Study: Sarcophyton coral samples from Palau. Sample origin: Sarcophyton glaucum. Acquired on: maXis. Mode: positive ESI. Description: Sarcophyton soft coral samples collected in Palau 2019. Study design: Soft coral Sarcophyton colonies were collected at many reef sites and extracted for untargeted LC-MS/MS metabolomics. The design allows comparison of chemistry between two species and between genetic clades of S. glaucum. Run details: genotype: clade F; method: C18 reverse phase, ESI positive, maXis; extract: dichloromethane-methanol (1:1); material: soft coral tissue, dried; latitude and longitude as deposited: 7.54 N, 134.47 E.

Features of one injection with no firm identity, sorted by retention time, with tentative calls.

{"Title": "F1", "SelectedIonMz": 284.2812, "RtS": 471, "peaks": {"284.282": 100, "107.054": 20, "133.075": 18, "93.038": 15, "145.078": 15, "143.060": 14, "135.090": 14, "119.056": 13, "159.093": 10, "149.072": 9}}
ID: No confident formula. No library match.

{"Title": "F2", "SelectedIonMz": 852.6143, "RtS": 484, "peaks": {"667.603": [100, "C45H79O3+"], "668.609": 49, "184.052": 24, "669.610": 11, "71.048": 6, "665.583": [5, "C38H82O6P+"], "795.522": 5, "403.252": 4, "569.306": 4, "99.085": 4}}
ID: Ion formula probably C48H87NO9P+. (p = 0.52)

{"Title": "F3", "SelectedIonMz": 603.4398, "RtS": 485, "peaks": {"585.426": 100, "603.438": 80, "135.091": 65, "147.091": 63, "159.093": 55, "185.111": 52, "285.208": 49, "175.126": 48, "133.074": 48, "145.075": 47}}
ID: Fragments with one fitting formula: 147.091 C9H11N2+. No confident formula. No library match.

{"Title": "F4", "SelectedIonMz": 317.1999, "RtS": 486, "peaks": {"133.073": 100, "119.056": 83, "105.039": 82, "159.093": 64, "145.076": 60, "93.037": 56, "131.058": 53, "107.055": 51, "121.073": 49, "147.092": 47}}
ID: Fragments with one fitting formula: 145.076 C9H9N2+. No confident formula. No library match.

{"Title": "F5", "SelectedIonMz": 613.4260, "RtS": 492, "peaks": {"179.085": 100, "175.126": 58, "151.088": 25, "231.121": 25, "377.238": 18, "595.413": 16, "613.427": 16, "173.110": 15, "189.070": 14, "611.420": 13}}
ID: Neutral losses: H2O to 595.413. No confident formula. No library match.

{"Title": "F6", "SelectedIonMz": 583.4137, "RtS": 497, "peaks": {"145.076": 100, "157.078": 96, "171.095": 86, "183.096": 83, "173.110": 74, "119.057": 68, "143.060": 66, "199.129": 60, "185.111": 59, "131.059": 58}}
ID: Fragments with one fitting formula: 145.076 C9H9N2+. No confident formula. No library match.

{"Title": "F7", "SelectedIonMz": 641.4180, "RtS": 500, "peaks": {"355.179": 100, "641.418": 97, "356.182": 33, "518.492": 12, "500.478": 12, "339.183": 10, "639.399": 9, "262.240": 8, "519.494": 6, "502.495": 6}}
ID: Candidate ion formulas, none certain: C37H57N2O7+, score 0.11. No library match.

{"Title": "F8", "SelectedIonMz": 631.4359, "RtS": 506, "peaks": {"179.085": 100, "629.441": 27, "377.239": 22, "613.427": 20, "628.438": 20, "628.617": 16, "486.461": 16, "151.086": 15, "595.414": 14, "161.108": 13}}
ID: Neutral losses: 2 H2O to 595.414. No confident formula. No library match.

{"Title": "F9", "SelectedIonMz": 852.6144, "RtS": 519, "peaks": {"667.603": [100, "C45H79O3+"], "668.605": 55, "184.052": 25, "669.612": 16, "428.310": 7, "681.495": 7, "407.283": 5, "85.068": 5, "666.591": 5, "665.584": 5}}
ID: Ion formula probably C48H87NO9P+. (p = 0.52)

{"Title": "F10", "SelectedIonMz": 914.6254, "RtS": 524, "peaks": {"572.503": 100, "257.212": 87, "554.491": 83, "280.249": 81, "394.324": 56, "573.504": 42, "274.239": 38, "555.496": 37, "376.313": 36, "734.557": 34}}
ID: No confident formula. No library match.

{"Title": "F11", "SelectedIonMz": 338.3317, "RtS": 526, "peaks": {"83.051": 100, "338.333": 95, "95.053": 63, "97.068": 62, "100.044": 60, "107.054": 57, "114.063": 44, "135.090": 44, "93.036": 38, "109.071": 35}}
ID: No confident formula. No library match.

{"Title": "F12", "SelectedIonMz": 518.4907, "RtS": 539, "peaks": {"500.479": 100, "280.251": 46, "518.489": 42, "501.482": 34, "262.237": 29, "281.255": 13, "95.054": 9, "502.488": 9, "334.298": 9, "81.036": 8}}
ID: Neutral losses: H2O to 500.479. No confident formula. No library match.

{"Title": "F13", "SelectedIonMz": 714.5536, "RtS": 541, "peaks": {"262.238": [100, "C14H32NO3+"], "516.475": 27, "263.241": 21, "534.485": 18, "184.052": [17, "C12H8O2+•"], "567.436": 13, "280.251": 11, "517.477": 11, "250.237": 10, "535.488": 7}}
ID: Tentatively the lipid HexCer 34:2;O3 (C40H75NO9, [M+H]+). (p = 0.50)

{"Title": "F14", "SelectedIonMz": 736.5361, "RtS": 542, "peaks": {"736.536": [100, "C40H75NNaO9+ (precursor)"], "137.033": 3, "411.284": 2, "449.262": 2, "184.053": [2, "C12H8O2+•"], "587.462": 1, "482.304": 1, "450.267": [1, "C19H41NNaO9+"], "361.267": 1, "203.086": [1, "C16H11+"]}}
ID: Probably HexCer 34:2;O3, C40H75NO9, as [M+Na]+. Another ion of the same compound would help confirm this. (p = 0.75)

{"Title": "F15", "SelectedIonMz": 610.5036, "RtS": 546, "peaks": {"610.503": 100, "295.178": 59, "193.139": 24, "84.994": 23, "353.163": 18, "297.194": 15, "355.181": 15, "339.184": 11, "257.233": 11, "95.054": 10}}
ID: No confident formula. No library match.

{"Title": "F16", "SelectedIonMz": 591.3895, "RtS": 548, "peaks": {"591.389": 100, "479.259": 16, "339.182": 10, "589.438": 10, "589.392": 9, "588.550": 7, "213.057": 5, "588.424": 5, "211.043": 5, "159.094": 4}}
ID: No confident formula. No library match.

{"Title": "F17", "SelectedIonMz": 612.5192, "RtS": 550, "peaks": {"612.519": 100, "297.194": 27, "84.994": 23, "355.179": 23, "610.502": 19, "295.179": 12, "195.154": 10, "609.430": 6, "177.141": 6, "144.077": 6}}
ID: Fragments with one fitting formula: 144.077 C5H10N3O2+. No confident formula. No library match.

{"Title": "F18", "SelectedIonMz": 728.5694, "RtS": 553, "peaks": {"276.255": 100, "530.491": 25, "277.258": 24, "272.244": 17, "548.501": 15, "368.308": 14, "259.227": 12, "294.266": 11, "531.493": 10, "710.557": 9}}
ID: Ion formula probably C41H78NO9+. A better scan would help confirm this.

{"Title": "F19", "SelectedIonMz": 750.5517, "RtS": 554, "peaks": {"750.551": [100, "C41H77NNaO9+ (precursor)"], "184.051": [12, "C12H8O2+•"], "747.497": 2, "185.056": 2, "687.478": 2, "748.515": 1, "685.469": 1, "361.262": 1, "496.317": 1, "747.606": 1}}
ID: Probably HexCer 35:2;O3, C41H77NO9, as [M+Na]+. Another ion of the same compound would help confirm this. (p = 0.73)

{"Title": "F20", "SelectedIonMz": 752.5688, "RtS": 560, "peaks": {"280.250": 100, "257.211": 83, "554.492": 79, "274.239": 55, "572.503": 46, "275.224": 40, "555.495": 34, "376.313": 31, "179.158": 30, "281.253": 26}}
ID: Neutral losses: C6H12O6 to 572.503. No confident formula. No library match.

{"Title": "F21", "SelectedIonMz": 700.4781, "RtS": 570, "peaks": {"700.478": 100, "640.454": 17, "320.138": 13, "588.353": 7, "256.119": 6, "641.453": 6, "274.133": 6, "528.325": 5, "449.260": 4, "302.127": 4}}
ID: No confident formula. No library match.

{"Title": "F22", "SelectedIonMz": 852.6147, "RtS": 573, "peaks": {"667.604": [100, "C45H79O3+"], "668.605": 55, "184.052": 21, "669.613": 14, "85.067": 6, "425.299": 6, "685.482": [6, "C38H70O8P+"], "141.139": 6, "428.307": 5, "127.121": 5}}
ID: Ion formula probably C48H87NO9P+. (p = 0.52)

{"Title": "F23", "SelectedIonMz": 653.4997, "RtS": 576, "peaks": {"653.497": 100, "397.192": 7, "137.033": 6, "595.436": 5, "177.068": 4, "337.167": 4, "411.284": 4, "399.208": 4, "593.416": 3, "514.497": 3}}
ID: No confident formula. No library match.

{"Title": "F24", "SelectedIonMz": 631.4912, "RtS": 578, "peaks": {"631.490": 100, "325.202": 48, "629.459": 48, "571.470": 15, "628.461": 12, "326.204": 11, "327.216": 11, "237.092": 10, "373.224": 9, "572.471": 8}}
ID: Neutral losses: C2H4O2 to 571.470. No confident formula. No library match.

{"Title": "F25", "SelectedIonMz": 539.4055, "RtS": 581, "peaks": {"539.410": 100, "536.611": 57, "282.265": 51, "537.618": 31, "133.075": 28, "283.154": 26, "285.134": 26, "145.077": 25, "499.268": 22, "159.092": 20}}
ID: No confident formula. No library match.

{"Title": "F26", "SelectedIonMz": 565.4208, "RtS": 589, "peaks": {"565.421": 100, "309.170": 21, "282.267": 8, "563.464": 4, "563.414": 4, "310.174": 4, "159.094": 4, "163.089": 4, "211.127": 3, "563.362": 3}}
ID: No confident formula. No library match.

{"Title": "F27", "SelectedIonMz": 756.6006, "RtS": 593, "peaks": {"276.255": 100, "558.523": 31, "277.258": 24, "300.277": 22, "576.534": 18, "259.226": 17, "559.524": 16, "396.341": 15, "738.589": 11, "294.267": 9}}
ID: Ion formula probably C43H82NO9+. A better scan would help confirm this.

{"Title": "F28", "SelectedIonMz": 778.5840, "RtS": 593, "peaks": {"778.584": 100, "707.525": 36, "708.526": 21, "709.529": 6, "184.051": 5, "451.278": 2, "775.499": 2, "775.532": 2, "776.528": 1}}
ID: Ion formula probably C43H81NNaO9+. Another ion of the same compound would help confirm this.

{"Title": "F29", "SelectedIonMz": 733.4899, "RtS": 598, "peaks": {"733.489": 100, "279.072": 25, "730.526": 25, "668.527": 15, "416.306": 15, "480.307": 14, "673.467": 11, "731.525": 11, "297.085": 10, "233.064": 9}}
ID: Neutral losses: C2H4O2 to 673.467. No confident formula. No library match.

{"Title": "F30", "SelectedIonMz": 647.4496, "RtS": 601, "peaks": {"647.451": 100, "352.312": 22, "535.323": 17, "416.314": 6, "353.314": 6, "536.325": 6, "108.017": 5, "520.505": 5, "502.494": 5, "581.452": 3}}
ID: Ion formula probably C36H64NaO8+. A better scan would help confirm this.
